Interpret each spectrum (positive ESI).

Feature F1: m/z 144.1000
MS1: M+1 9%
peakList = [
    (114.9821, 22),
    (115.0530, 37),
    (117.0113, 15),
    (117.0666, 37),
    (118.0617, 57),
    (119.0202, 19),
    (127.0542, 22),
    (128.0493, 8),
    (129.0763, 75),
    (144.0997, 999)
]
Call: The ion is C7H14NO2+. Elutes at 2.8 min. Energy setting: 9.

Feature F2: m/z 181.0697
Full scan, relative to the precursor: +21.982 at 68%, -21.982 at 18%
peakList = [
    (122.0191, 32),
    (123.0160, 30),
    (123.1126, 22),
    (124.0485, 351, "C5H6N3O+ (loss of C2H3NO)"),
    (125.0526, 41),
    (125.0695, 37, "C6H9N2O+ (loss of CN2O)"),
    (136.0727, 23),
    (138.0638, 44, "C6H8N3O+ (loss of HNCO)"),
    (141.0390, 35, "C4H5N4O2+ (loss of C3H4)"),
    (153.1020, 23),
    (162.9588, 42),
    (163.0576, 24),
    (163.1099, 25),
    (181.0691, 999, "C7H9N4O2+ (precursor)")
]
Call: Ion formula probably C7H9N4O2+. Elutes at 2.8 min. Energy setting: 12.
Chance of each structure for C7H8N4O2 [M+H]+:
- Paraxanthine, Cn1c(O)nc2ncn(C)c2c1=O, p=0.11
- Theobromine, Cn1cnc2c1c(=O)[nH]c(=O)n2C, p=0.06
- Cn1c2ncnc-2c(O)n(C)c1=O, p=0.05
- Theophylline, Cn1c(=O)c2[nH]cnc2n(C)c1=O, p=0.05
- other, p=0.73

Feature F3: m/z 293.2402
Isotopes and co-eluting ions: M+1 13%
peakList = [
    (102.0898, 39),
    (112.0730, 16),
    (114.0884, 17),
    (124.1110, 21),
    (128.9613, 26),
    (142.1210, 162, "C8H16NO+"),
    (147.9230, 17),
    (160.1314, 999, "C8H18NO2+"),
    (161.0661, 19),
    (161.1349, 62),
    (169.0806, 22),
    (234.9919, 15),
    (236.0876, 15),
    (293.2390, 40, "C14H33N2O4+ (precursor)")
]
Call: [M+H]+ of C14H32N2O4; best candidate, uncertain: Edetol, CC(O)CN(CCN(CC(C)O)CC(C)O)CC(C)O. Elutes at 2.9 min. Energy setting: 21.
Chance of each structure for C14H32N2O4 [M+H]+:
- Edetol, CC(O)CN(CCN(CC(C)O)CC(C)O)CC(C)O, p=0.52
- other, p=0.48

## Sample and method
Organism: Homo sapiens
Acquired on: Agilent 6550 QTOF
This injection: material: follicular fluid; method: RPLC positive mode; sample source: Follicular fluid; fertility status: Control
Project: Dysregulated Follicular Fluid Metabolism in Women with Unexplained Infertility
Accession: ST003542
